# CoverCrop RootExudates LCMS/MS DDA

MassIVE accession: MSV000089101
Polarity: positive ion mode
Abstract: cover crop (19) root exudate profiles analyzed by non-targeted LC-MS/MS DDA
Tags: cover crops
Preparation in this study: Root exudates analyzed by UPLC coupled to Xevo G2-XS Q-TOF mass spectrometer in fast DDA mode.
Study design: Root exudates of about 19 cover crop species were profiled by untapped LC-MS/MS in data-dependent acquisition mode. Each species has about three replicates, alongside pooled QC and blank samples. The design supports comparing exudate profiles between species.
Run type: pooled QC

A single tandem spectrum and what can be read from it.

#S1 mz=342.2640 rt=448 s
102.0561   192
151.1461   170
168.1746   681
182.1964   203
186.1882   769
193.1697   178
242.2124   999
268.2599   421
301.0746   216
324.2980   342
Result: Best ion formula, uncertain: C19H36NO4+.
